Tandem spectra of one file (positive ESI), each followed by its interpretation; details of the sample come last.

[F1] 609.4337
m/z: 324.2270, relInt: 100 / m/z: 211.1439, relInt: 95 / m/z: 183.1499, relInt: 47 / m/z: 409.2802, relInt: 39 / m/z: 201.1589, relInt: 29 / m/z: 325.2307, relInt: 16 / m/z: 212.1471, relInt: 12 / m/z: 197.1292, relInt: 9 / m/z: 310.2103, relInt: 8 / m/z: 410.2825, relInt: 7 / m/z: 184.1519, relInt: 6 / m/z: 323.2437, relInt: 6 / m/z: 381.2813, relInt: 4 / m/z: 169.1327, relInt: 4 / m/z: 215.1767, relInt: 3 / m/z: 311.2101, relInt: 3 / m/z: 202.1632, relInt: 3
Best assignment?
Likely formula C31H56N6O6 ([M+H]+, ion C31H57N6O6+). Confidence 0.82. RT 5.9 min.
Ranked candidates for C31H56N6O6 [M+H]+: CCC(C)C(NC(=O)C1CCCN1)C(=O)NC(CC(C)C)C(=O)NC(C)(C)C(=O)N1CCCC1C(=O)NC(CO)C(C)C 13%; not listed 87%
Annotated peaks: 183.1499 C10H19N2O+; 197.1292 C10H17N2O2+; 211.1439 C11H19N2O2+; 381.2813 C15H37N6O5+; 409.2802 C21H37N4O4+

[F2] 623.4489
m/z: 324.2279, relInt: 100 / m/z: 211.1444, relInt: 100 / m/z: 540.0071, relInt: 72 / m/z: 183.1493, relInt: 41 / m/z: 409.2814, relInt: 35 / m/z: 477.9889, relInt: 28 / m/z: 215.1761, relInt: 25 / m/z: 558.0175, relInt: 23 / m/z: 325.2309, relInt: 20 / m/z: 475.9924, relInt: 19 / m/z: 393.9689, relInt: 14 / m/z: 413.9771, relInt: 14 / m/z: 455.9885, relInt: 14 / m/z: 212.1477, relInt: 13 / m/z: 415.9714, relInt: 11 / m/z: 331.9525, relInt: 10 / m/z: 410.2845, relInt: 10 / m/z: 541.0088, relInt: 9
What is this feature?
[M+H]+ of C32H58N6O6; a weak lead is CCC(C)C(NC(=O)C1CCCN1)C(=O)NC(CC(C)C)C(=O)NC(C)(C)C(=O)N1CCCC1C(=O)NC(CO)CC(C)C or something close to it. Confidence 0.50. RT 6.2 min.
Ranked candidates for C32H58N6O6 [M+H]+: CCC(C)C(NC(=O)C1CCCN1)C(=O)NC(CC(C)C)C(=O)NC(C)(C)C(=O)N1CCCC1C(=O)NC(CO)CC(C)C 20%; not listed 80%
Annotated peaks: 183.1493 C10H19N2O+; 211.1444 C11H19N2O2+; 215.1761 C11H23N2O2+; 324.2279 C17H30N3O3+; 409.2814 C21H37N4O4+

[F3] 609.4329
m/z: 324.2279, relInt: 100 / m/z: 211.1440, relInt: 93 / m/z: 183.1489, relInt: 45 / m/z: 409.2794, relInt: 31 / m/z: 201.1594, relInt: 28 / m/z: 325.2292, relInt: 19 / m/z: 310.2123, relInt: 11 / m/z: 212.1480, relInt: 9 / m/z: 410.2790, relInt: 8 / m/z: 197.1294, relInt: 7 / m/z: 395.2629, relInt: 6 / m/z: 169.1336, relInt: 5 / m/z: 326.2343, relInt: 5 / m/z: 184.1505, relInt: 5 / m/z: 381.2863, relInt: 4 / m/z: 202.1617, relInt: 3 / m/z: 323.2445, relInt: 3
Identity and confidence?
Likely formula C31H56N6O6 ([M+H]+, ion C31H57N6O6+). Confidence 0.82. RT 5.9 min.
Ranked candidates for C31H56N6O6 [M+H]+: CCC(C)C(NC(=O)C1CCCN1)C(=O)NC(CC(C)C)C(=O)NC(C)(C)C(=O)N1CCCC1C(=O)NC(CO)C(C)C 13%; not listed 87%
Annotated peaks: 169.1336 C9H17N2O+; 183.1489 C10H19N2O+; 197.1294 C10H17N2O2+; 201.1594 C10H21N2O2+; 211.1440 C11H19N2O2+; 310.2123 C16H28N3O3+; 324.2279 C17H30N3O3+; 381.2863 C20H37N4O3+; 395.2629 C15H35N6O6+

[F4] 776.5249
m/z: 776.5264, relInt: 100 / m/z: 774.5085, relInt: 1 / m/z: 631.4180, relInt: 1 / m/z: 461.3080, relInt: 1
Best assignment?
Best ion formula, uncertain: C38H71N7NaO8+. A better scan would help confirm this. Confidence 0.77. RT 6.0 min.
Ranked candidates for C38H71N7O8 [M+Na]+: CCCCCCCC(=O)NCC(=O)NC(C)C(=O)NC(CC(C)C)C(=O)NC(C)(C)C(=O)NC(C)C(=O)NC(C(=O)NC(CO)CC(C)C)C(C)CC 19%; CCCCCCCC(=O)NCC(=O)NC(C)C(=O)NC(CC(C)C)C(=O)NC(C)(C)C(=O)NC(C)C(=O)NC(CC(C)C)C(=O)NC(CO)CC(C)C 6%; not listed 75%

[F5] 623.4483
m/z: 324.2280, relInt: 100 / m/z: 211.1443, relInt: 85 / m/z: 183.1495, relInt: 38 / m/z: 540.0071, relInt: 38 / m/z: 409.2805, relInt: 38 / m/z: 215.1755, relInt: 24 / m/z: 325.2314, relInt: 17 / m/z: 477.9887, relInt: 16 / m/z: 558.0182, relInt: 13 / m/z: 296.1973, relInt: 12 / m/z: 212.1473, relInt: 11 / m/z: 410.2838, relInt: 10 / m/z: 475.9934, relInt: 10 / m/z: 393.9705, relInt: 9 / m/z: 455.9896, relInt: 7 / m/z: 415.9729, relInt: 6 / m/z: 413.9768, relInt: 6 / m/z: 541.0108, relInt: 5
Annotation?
[M+H]+ of C32H58N6O6; a weak lead is CCC(C)C(NC(=O)C1CCCN1)C(=O)NC(CC(C)C)C(=O)NC(C)(C)C(=O)N1CCCC1C(=O)NC(CO)CC(C)C or something close to it. Confidence 0.50. RT 6.3 min.
Ranked candidates for C32H58N6O6 [M+H]+: CCC(C)C(NC(=O)C1CCCN1)C(=O)NC(CC(C)C)C(=O)NC(C)(C)C(=O)N1CCCC1C(=O)NC(CO)CC(C)C 20%; not listed 80%
Annotated peaks: 183.1495 C10H19N2O+; 211.1443 C11H19N2O2+; 215.1755 C11H23N2O2+; 296.1973 C15H26N3O3+; 324.2280 C17H30N3O3+; 409.2805 C21H37N4O4+

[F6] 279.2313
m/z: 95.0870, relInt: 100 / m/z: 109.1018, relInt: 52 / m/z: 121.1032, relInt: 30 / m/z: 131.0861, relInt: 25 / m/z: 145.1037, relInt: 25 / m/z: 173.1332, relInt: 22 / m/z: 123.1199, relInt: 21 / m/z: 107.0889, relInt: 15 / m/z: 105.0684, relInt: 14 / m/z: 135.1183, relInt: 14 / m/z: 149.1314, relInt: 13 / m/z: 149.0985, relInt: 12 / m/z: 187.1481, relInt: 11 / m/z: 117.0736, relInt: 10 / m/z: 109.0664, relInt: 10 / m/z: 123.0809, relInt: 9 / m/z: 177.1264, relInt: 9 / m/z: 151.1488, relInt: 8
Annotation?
Ion formula C18H31O2+; adduct and structure open. A better scan would help confirm this. RT 6.0 min.

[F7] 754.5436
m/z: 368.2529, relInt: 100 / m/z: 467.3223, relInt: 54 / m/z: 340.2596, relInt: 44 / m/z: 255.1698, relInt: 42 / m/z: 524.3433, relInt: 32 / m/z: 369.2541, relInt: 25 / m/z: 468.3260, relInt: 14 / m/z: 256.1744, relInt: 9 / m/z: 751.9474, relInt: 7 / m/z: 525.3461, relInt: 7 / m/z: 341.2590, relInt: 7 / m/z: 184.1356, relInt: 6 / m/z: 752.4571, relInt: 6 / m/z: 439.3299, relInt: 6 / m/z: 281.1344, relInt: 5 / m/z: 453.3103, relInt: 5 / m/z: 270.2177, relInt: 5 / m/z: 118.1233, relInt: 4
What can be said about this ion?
[M+H]+ of C38H71N7O8; a weak lead is Hypocrin NPDG C, CCCCCCCC(=O)NC(C)(C)C(=O)NCC(=O)NC(CC(C)C)C(=O)NC(C)(C)C(=O)NCC(=O)NC(C(=O)NC(CO)CC(C)C)C(C)CC or something close to it. Likely class: Polypeptides. Confidence 0.52. RT 6.1 min.
Annotated peaks: 255.1698 C13H23N2O3+; 270.2177 C14H28N3O2+; 340.2596 C18H34N3O3+; 341.2590 C22H33N2O+; 439.3299 C23H43N4O4+

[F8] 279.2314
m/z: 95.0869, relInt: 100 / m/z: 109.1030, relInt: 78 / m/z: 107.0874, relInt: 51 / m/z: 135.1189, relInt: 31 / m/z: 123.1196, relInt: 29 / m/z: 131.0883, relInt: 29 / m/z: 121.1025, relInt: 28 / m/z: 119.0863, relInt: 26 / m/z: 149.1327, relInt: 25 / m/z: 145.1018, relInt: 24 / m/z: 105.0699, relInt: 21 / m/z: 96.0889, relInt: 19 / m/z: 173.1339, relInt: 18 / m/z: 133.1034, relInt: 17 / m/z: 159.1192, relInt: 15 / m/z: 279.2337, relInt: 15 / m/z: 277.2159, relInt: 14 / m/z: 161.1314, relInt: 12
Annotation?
Ion formula C18H31O2+; adduct and structure open. A better scan would help confirm this. Some main peaks are unassigned, so the spectrum may be mixed. RT 6.1 min.

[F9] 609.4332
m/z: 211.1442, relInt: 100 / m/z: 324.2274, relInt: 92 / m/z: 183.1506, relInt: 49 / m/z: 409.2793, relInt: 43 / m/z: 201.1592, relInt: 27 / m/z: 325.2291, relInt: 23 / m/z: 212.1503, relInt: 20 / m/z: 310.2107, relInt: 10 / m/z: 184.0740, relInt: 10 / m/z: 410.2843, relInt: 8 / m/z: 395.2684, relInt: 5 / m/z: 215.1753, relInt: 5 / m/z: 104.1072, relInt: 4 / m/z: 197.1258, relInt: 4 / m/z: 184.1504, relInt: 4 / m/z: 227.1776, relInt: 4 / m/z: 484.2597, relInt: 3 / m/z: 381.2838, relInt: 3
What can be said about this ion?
Likely formula C31H56N6O6 ([M+H]+, ion C31H57N6O6+). Confidence 0.81. RT 5.8 min.
Ranked candidates for C31H56N6O6 [M+H]+: CCC(C)C(NC(=O)C1CCCN1)C(=O)NC(CC(C)C)C(=O)NC(C)(C)C(=O)N1CCCC1C(=O)NC(CO)C(C)C 13%; not listed 87%
Annotated peaks: 104.1072 C5H14NO+; 197.1258 C5H17N4O4+; 201.1592 C10H21N2O2+; 211.1442 C11H19N2O2+; 215.1753 C11H23N2O2+; 409.2793 C16H37N6O6+

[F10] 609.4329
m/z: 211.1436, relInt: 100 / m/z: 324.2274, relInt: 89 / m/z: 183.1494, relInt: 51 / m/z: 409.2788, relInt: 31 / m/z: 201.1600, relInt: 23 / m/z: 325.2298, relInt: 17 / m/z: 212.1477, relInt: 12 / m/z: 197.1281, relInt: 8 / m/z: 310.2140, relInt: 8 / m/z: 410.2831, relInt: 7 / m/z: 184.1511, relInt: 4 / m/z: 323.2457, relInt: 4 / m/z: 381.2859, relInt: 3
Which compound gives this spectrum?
Likely formula C31H56N6O6 ([M+H]+, ion C31H57N6O6+). Confidence 0.82. RT 5.9 min.
Ranked candidates for C31H56N6O6 [M+H]+: CCC(C)C(NC(=O)C1CCCN1)C(=O)NC(CC(C)C)C(=O)NC(C)(C)C(=O)N1CCCC1C(=O)NC(CO)C(C)C 13%; not listed 87%
Annotated peaks: 183.1494 C10H19N2O+; 197.1281 C10H17N2O2+; 201.1600 C10H21N2O2+; 211.1436 C11H19N2O2+; 310.2140 C16H28N3O3+; 409.2788 C16H37N6O6+

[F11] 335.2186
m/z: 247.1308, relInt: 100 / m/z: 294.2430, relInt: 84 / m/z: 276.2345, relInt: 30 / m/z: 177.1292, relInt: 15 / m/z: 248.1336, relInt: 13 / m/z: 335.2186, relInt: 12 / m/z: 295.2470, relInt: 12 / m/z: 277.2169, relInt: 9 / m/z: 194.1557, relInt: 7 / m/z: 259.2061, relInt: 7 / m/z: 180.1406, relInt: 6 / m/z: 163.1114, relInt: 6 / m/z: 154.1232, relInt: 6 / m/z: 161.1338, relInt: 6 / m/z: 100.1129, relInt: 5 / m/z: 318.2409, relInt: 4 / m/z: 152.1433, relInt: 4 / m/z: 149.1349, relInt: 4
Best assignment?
A weak lead: FA 18:2;O2, C18H32O4, [M+Na]+. Some main peaks are unassigned, so the spectrum may be mixed. RT 6.1 min.

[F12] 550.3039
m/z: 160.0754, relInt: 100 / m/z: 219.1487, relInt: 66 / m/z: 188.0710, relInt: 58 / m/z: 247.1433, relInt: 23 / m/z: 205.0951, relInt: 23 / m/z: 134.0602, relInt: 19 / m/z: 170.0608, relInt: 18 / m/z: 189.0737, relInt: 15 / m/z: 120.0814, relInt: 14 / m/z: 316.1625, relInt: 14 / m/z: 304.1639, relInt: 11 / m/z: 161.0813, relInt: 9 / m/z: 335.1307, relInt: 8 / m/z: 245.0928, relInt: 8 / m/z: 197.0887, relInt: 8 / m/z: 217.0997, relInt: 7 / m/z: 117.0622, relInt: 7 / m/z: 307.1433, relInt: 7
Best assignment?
Likely formula C30H39N5O5 ([M+H]+, ion C30H40N5O5+). Confidence 0.78. RT 5.8 min.
Annotated peaks: 120.0814 C8H10N+; 134.0602 C8H8NO+; 160.0754 C10H10NO+; 170.0608 C11H8NO+; 188.0710 C11H10NO2+; 197.0887 C4H13N4O5+; 219.1487 C13H19N2O+; 245.0928 C13H13N2O3+; 316.1625 C12H22N5O5+

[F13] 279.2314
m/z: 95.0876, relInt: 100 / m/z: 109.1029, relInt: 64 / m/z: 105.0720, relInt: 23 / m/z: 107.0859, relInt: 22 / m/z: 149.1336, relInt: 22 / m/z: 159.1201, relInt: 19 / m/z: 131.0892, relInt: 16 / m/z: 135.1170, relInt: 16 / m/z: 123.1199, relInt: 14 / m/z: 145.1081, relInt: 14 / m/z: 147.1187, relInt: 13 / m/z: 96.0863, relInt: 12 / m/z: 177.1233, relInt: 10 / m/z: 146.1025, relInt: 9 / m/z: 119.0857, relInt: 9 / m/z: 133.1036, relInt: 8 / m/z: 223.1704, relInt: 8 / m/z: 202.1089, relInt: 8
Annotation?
Ion formula C18H31O2+; adduct and structure open. Some main peaks are unassigned, so the spectrum may be mixed. RT 6.0 min.

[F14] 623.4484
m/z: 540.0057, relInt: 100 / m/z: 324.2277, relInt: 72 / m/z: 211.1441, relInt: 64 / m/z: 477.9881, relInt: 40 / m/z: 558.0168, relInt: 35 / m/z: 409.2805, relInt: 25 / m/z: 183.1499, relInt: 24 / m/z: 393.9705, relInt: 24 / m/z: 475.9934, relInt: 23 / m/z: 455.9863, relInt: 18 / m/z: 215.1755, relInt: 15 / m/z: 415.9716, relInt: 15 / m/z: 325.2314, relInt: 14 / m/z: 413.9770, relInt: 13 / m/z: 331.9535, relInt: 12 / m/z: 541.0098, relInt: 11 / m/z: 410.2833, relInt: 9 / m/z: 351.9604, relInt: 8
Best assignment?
Best ion formula, uncertain: C32H59N6O6+. RT 6.1 min.

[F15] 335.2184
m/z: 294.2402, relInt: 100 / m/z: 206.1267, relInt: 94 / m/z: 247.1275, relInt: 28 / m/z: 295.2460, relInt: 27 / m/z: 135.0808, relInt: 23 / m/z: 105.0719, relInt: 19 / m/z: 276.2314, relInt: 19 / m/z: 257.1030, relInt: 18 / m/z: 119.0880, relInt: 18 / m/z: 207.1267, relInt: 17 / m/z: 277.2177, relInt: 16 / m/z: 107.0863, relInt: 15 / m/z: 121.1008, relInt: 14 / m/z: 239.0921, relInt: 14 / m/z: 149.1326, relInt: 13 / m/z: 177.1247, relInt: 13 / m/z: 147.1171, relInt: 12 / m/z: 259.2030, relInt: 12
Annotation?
Best ion formula, uncertain: C18H32NaO4+. A better scan would help confirm this. Some main peaks are unassigned, so the spectrum may be mixed. RT 6.1 min.

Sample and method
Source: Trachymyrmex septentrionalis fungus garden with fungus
MS platform: maXis
Study design: Fungus gardens of the ant Trachymyrmex septentrionalis colonized with the fungal strain JKS1884 were deconstructed into many sub-samples and extracted for metabolomics. The design maps chemistry across fungus garden pieces, with ants, blanks and standards as controls.
Strain: JKS1884
Material: fungus garden
Extract: dichloromethane-methanol 2:1
Method: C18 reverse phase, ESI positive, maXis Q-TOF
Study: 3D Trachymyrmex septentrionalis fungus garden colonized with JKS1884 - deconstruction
